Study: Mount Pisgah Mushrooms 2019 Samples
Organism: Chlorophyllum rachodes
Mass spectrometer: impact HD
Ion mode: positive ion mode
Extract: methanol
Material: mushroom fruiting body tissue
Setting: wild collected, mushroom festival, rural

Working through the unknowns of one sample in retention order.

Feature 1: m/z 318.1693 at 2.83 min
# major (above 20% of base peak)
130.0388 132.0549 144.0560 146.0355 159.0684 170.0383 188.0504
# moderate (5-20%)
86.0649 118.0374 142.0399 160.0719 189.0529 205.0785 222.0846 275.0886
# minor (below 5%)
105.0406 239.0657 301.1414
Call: Ion formula probably C18H24NO4+. This scan alone may not settle the call. Much of the strong signal is not assigned to this ion.

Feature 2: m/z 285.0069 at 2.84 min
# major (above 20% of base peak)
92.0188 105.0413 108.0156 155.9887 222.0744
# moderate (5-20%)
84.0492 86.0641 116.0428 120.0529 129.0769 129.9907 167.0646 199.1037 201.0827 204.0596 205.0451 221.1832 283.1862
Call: Not annotated.

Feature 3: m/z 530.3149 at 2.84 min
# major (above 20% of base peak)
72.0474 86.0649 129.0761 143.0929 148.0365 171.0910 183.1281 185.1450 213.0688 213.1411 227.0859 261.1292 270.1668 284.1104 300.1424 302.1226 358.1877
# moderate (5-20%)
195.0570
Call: Low-mass fragments fit 171.0910 C11H11N2+.

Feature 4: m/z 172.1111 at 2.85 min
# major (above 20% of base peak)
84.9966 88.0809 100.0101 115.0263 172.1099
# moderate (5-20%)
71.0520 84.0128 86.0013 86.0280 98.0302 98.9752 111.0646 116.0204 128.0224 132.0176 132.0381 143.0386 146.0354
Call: No confident match or formula.

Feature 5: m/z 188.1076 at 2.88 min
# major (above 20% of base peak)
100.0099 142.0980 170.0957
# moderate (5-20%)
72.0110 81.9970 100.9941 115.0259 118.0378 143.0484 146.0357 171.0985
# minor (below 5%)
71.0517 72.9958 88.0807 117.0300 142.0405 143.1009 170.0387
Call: Ion formula probably C12H14NO+. Much of the strong signal is not assigned to this ion.

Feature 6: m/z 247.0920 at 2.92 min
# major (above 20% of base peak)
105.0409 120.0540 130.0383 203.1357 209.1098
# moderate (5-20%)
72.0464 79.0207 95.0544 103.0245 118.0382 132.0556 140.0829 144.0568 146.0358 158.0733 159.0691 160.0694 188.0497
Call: Low-mass fragments fit 132.0556 C7H6N3+.

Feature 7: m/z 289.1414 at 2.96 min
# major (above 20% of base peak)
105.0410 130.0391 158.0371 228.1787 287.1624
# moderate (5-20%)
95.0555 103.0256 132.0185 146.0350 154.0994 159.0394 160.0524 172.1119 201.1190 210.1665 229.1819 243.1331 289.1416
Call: Low-mass fragments fit 172.1119 C12H14N+, 130.0391 C7H4N3+.

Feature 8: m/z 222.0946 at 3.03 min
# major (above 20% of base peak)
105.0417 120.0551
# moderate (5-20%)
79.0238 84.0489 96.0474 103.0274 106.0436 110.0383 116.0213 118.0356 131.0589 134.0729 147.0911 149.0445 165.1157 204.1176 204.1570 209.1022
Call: Low-mass fragments fit 147.0911 C9H11N2+.

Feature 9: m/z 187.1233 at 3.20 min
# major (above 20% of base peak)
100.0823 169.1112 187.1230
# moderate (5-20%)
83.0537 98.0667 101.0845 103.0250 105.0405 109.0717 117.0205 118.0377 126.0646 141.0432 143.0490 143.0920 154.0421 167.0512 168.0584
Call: Neutral losses: H2O to 169.1112.

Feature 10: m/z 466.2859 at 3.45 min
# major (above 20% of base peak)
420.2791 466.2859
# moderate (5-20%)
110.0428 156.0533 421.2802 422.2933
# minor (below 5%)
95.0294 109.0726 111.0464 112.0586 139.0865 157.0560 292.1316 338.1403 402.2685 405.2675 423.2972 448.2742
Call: Neutral losses: CO2 to 422.2933, CH2O2 to 420.2791.

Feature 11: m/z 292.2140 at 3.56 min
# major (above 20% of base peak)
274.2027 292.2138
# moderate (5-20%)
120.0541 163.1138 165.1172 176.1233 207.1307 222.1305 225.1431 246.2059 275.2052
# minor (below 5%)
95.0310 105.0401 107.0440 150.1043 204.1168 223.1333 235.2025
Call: Neutral losses: H2O to 274.2027. Candidate ion formulas, none certain: C14H30NO5+ (score 0.20, explains 25%).

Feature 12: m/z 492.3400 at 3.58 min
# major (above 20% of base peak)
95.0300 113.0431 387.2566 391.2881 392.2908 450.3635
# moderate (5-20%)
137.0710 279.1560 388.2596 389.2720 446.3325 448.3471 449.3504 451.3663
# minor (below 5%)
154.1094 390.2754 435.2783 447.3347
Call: Neutral losses: CH2O2 to 446.3325. Low-mass fragments fit 137.0710 C7H9N2O+.

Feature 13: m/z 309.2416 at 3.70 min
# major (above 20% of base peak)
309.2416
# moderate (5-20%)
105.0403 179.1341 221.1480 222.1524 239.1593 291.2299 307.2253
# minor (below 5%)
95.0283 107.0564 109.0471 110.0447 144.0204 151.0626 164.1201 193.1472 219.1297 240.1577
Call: Neutral losses: H2O to 291.2299.

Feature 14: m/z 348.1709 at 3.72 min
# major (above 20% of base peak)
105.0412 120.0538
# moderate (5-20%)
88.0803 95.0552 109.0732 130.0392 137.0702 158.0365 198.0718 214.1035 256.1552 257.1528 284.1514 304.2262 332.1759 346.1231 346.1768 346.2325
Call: Ion formula probably C21H22N3O2+. Much of the strong signal is not assigned to this ion.

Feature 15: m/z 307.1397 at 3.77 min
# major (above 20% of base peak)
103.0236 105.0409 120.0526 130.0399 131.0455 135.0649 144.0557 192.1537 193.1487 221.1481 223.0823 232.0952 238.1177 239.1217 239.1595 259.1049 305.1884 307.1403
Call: Low-mass fragments fit 130.0399 C7H4N3+.
